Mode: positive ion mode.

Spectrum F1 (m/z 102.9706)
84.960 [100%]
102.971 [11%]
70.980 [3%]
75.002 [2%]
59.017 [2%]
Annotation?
Reads as inorganic or metal-containing ion. RT = 4.2 min

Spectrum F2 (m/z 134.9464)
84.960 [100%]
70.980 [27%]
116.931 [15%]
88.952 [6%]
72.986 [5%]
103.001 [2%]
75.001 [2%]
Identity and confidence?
Reads as inorganic or metal-containing ion. RT = 4.4 min

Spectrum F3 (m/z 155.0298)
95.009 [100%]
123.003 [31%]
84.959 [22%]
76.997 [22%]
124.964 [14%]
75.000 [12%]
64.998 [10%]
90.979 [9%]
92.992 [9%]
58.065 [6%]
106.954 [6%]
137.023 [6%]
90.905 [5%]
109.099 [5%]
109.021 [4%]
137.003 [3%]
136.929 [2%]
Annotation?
Precursor loses CH4O to 123.003, C2H4O2 to 95.009. RT = 5.0 min

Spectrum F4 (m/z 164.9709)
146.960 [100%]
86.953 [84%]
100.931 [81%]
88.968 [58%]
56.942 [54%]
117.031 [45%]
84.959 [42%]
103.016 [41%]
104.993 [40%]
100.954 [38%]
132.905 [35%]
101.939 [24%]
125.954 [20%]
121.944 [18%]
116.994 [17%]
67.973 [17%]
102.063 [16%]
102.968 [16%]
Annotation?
Reads as inorganic or metal-containing ion. RT = 4.4 min

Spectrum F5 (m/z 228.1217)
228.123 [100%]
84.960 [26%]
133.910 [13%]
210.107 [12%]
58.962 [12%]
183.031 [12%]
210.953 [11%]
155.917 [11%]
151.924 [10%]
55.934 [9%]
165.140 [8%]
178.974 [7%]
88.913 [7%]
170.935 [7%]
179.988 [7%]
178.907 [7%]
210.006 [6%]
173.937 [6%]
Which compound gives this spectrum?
Composition C9H19NNaO4+; not identified further. This ion alone may not settle the call. RT = 4.8 min

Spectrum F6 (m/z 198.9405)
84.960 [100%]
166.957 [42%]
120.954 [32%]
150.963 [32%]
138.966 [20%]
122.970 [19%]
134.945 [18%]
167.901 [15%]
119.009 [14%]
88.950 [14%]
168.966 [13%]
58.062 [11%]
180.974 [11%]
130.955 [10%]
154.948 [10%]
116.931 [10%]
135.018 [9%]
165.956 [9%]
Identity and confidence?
Reads as inorganic or metal-containing ion. RT = 4.1 min

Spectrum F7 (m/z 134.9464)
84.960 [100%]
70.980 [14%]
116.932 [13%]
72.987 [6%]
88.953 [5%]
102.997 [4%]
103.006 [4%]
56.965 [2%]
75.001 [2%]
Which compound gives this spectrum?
Reads as inorganic or metal-containing ion. RT = 4.8 min

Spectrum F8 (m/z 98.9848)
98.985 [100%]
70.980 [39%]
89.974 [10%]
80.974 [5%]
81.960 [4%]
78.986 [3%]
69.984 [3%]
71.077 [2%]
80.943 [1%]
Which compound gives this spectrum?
Reads as inorganic or metal-containing ion. This scan alone may not settle the call. RT = 4.9 min

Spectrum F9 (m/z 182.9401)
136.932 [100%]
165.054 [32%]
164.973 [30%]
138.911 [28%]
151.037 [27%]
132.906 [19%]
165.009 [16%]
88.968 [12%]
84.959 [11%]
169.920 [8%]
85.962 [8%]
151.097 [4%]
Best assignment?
Reads as inorganic or metal-containing ion. This scan alone may not settle the call. RT = 4.3 min

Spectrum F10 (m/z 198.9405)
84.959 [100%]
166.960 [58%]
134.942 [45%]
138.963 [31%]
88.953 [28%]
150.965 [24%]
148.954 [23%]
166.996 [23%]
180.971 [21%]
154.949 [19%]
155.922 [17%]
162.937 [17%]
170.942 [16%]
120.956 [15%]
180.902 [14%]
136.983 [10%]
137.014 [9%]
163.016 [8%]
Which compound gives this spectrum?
Reads as inorganic or metal-containing ion. RT = 4.6 min

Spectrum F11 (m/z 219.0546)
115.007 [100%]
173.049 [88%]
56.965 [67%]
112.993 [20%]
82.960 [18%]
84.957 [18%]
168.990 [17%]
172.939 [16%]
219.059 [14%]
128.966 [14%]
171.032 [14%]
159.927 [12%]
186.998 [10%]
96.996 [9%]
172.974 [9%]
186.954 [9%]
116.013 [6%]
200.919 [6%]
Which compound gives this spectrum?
Reads as calcium adduct ion (CaC7H15O5+). RT = 4.8 min

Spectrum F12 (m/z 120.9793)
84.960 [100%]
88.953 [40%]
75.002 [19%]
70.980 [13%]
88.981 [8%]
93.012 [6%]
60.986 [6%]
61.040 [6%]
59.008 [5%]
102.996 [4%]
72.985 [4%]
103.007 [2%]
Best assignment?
Reads as inorganic or metal-containing ion. RT = 4.5 min

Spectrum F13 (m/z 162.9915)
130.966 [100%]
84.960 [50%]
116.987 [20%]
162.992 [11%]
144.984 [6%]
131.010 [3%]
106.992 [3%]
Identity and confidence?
Reads as inorganic or metal-containing ion. RT = 4.3 min

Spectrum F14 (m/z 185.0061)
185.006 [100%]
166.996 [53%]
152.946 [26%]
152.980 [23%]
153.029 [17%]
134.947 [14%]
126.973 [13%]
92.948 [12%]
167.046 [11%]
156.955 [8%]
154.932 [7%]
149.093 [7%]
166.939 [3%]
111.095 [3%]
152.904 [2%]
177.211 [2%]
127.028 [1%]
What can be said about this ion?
Tentative composition C5H6NaO6+. This ion alone may not settle the call. RT = 4.8 min

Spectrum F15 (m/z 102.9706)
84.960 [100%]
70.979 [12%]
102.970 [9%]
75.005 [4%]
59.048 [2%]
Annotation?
Reads as inorganic or metal-containing ion. RT = 4.7 min

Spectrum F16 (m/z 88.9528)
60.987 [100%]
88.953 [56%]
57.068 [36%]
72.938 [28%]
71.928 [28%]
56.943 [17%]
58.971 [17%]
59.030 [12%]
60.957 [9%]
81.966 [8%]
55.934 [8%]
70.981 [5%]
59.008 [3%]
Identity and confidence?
Reads as inorganic or metal-containing ion. RT = 4.3 min

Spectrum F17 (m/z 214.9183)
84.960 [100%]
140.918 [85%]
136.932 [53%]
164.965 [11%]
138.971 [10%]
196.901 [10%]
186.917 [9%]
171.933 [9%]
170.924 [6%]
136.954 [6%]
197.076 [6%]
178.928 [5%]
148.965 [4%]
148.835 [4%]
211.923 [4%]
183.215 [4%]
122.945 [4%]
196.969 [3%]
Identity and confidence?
Reads as inorganic or metal-containing ion. RT = 4.2 min

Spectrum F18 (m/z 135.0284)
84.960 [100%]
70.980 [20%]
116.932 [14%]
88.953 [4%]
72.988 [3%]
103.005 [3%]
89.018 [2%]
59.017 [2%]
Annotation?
Reads as inorganic or metal-containing ion. RT = 5.0 min

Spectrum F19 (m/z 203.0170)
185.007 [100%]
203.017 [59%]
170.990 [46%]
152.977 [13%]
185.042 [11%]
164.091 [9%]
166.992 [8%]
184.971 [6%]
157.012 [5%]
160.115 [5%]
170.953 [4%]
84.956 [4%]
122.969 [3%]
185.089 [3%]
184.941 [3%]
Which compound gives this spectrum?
Reads as inorganic or metal-containing ion. This scan alone may not settle the call. RT = 4.3 min

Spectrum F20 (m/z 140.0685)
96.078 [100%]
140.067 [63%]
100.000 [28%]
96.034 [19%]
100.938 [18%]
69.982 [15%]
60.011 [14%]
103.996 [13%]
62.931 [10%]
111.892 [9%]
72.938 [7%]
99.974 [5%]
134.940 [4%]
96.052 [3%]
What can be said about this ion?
Composition C5H11NNaO2+; not identified further. This ion alone may not settle the call. RT = 4.9 min

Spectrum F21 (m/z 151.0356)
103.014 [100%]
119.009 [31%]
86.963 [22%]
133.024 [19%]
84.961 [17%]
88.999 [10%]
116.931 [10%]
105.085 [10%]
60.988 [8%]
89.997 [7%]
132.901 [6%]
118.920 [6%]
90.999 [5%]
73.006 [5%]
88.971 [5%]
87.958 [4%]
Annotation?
Candidate ion formulas, none certain: C3H7N2O5+ (41% of fragment height). Precursor loses H2O to 133.024, CH4O to 119.009. RT = 4.6 min

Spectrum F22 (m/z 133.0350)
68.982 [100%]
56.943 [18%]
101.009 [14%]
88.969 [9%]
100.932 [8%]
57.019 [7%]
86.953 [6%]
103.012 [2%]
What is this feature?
Reads as magnesium adduct ion (MgC3H9O4+). RT = 4.3 min

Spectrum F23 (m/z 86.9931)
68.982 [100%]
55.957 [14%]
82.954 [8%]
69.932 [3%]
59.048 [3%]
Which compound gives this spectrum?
Reads as inorganic or metal-containing ion. RT = 5.0 min

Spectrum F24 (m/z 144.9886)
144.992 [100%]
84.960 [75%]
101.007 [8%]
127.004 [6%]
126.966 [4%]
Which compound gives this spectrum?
Reads as inorganic or metal-containing ion. RT = 4.5 min

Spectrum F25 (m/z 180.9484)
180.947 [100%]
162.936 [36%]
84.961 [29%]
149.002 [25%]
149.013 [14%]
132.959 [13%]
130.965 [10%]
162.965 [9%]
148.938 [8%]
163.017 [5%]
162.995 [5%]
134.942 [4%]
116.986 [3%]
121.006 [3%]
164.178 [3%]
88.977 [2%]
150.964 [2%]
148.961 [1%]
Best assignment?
Reads as inorganic or metal-containing ion. RT = 4.6 min

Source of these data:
Mass spectrometer: 6545 Q-TOF LC/MS
Run type: blank
Study: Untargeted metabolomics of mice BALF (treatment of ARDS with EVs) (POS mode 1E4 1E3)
Keywords: BALF, Mouse, ARDS, lung inflammation, Extracellular vesicles
Accession: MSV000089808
